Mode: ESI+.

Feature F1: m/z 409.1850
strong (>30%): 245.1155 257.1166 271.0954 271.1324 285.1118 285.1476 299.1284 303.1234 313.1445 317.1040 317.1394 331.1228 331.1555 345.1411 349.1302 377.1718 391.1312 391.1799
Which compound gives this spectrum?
Composition C21H29O8+; not identified further. This scan alone may not settle the call. RT = 343 s

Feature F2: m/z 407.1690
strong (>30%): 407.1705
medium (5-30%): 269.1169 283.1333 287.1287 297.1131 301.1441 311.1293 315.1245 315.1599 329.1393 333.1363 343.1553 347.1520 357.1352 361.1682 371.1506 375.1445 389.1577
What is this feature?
Mass differences fit H2O to 389.1577. C21H27O8+; most likely C21H26O8 as [M+H]+. No structure assigned. RT = 344 s

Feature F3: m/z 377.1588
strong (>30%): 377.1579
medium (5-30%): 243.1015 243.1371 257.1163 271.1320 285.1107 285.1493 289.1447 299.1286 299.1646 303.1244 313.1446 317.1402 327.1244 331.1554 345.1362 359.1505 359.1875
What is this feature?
Composition C20H25O7+; not identified further. This scan alone may not settle the call. RT = 345 s

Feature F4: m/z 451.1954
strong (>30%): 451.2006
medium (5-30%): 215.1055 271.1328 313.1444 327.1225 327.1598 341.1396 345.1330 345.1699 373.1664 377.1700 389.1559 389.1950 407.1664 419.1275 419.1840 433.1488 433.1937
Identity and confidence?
Mass differences fit C6H12O6 to 271.1328. Tentative composition C23H31O9+. This scan alone may not settle the call. RT = 346 s

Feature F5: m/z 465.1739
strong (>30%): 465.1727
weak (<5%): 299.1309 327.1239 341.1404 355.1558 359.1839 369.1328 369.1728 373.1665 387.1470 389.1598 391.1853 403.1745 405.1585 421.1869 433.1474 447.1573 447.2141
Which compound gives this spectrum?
Mass differences fit CH4O to 433.1474. Tentative composition C23H29O10+. This scan alone may not settle the call. RT = 353 s

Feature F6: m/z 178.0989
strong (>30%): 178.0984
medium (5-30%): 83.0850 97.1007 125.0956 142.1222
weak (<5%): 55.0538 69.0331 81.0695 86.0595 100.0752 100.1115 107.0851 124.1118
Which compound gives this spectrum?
Mass differences fit HCl to 142.1222. Peaks explained: 97.1007 C7H13+, 83.0850 C6H11+. [M+H]+ of C8H16ClNO; best candidate, uncertain: 8-chlorooctanamide, NC(=O)CCCCCCCCl. Likely class: Fatty Acyls. Confidence 0.64. RT = 354 s.
Chance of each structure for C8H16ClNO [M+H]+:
8-chlorooctanamide, NC(=O)CCCCCCCCl: 64%
none of these: 36%

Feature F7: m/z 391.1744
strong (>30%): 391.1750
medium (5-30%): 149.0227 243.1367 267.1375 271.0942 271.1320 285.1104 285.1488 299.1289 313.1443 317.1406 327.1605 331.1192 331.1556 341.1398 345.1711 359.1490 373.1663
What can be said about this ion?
Mass differences fit CH4O to 359.1490. Fragment formulas: 271.1320 C17H19O3+, 149.0227 C8H5O3+. C21H27O7+; most likely C21H26O7 as [M+H]+. No structure assigned. RT = 354 s

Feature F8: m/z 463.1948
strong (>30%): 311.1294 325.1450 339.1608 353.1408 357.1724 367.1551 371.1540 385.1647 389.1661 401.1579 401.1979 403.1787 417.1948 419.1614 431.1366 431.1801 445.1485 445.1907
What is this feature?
Composition C24H31O9+; not identified further. This scan alone may not settle the call. RT = 355 s

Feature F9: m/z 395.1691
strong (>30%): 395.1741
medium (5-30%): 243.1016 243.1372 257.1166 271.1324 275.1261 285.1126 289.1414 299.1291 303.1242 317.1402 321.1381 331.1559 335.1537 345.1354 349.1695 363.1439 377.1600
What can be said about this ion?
No confident match or formula. RT = 358 s

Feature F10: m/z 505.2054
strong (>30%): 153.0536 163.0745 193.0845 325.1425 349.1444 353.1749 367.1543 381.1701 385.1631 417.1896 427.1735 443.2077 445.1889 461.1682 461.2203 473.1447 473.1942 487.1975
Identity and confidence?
Mass differences fit C6H12O6 to 325.1425. Tentative composition C26H33O10+. Confidence 0.59. RT = 367 s

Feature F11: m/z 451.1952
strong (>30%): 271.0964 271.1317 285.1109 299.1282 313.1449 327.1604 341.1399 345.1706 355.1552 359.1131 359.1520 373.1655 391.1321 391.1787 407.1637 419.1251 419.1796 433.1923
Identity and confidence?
Mass differences fit C6H12O6 to 271.1317. Tentative composition C23H31O9+. This scan alone may not settle the call. RT = 370 s

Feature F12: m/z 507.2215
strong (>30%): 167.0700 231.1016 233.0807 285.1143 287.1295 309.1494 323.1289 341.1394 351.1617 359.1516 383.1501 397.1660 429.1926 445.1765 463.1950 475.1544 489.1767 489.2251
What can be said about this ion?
Tentative composition C26H35O10+. This ion alone may not settle the call. RT = 376 s

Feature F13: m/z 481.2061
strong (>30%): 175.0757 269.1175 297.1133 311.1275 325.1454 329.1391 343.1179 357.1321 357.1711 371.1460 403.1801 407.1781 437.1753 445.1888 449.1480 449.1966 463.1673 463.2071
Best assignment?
Tentative composition C24H33O10+. This ion alone may not settle the call. RT = 377 s

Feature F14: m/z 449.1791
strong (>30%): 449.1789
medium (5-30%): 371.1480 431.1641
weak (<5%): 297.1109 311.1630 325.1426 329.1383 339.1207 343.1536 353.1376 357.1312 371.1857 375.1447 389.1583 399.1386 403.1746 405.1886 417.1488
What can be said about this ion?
Mass differences fit CO2 to 405.1886, C2H4O2 to 389.1583. Composition C23H29O9+; not identified further. This scan alone may not settle the call. Confidence 0.93. RT = 380 s.
Chance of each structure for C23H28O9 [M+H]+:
C=C(C)C1CC(OC(C)=O)C23OC2C(CC(C)(O)C=C2C=C(C=O)C(OC)(C1)O2)OC3=O: 12%
none of these: 88%

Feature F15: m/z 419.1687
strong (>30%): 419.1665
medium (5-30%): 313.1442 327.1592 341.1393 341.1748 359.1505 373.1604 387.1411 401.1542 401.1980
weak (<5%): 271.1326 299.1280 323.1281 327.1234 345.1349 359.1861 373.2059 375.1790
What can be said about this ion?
Mass differences fit CH4O to 387.1411, CO2 to 375.1790. Tentative composition C22H27O8+. RT = 382 s

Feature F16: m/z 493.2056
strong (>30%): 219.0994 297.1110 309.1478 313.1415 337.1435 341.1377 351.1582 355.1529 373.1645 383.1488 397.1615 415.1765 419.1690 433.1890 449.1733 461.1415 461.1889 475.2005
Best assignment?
Mass differences fit C6H12O6 to 313.1415. Tentative composition C25H33O10+. Confidence 0.82. RT = 389 s

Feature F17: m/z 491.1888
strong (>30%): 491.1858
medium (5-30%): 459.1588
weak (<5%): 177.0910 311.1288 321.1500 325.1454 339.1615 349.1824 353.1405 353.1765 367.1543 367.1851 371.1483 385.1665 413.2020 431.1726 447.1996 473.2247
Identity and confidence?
Mass differences fit CO2 to 447.1996. Tentative composition C23H32NaO10+. This scan alone may not settle the call. RT = 396 s

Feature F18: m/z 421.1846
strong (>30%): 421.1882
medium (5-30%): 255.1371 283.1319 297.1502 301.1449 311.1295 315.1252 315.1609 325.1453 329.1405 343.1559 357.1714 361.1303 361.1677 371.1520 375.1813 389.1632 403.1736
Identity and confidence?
Mass differences fit H2O to 403.1736. RT = 397 s

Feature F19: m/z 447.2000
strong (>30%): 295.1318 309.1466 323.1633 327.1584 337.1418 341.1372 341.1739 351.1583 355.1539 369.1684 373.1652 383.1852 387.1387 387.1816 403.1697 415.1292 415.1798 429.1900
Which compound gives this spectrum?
Mass differences fit H2O to 429.1900. C24H31O8+; most likely C24H30O8 as [M+H]+. No structure assigned. This scan alone may not settle the call. Confidence 0.80. RT = 397 s.
Chance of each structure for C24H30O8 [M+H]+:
COC(=O)C1C(O)C2=CC(=O)CCC2(C)C23OC2CC2(C)C(CCC24CC(O)C(=O)O4)C13: 31%
COC(=O)C1C(=O)C2CC(=O)CCC2(C)C23OC2CC2(C)C(CCC24CC(O)C(=O)O4)C13: 3%
none of these: 66%

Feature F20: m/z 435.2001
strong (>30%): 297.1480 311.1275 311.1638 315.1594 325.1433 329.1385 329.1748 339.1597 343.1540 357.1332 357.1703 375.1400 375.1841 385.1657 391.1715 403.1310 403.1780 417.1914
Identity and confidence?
Composition C23H31O8+; not identified further. This scan alone may not settle the call. RT = 401 s

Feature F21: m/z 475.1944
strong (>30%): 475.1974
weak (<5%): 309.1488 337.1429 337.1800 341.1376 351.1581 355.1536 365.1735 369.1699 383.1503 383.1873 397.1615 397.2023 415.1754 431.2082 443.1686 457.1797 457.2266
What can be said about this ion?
Mass differences fit CH4O to 443.1686. Tentative composition C25H31O9+. This scan alone may not settle the call. Confidence 0.81. RT = 402 s

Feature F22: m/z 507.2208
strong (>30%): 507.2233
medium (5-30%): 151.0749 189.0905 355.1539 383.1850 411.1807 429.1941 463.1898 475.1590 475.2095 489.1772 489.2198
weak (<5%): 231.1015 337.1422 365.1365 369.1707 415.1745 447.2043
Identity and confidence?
Tentative composition C26H35O10+. This ion alone may not settle the call. Confidence 0.70. RT = 403 s

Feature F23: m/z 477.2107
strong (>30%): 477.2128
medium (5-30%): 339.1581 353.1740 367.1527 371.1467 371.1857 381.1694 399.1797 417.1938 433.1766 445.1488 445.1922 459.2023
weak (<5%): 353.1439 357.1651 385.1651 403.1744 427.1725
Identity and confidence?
Main product ions: 399.1797 C23H27O6+, 367.1527 C22H23O5+, 353.1740 C22H25O4+, 339.1581 C21H23O4+. Composition C25H33O9+; not identified further. Confidence 0.97. RT = 405 s

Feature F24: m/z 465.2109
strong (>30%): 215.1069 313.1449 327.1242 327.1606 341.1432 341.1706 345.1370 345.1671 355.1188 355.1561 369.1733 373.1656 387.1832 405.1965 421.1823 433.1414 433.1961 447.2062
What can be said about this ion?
Tentative composition C24H33O9+. This scan alone may not settle the call. RT = 410 s

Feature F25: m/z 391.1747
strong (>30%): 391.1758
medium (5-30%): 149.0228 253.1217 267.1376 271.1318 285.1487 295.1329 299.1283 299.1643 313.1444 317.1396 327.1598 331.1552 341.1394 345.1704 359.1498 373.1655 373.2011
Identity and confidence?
Composition C21H27O7+; not identified further. This scan alone may not settle the call. RT = 412 s

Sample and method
Source given for the study: environmental samples
Instrument: Q Exactive
Setting: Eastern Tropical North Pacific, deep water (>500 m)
Material: deep seawater dissolved organic matter
Title: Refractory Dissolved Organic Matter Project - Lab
Keywords: dissolved organic matter
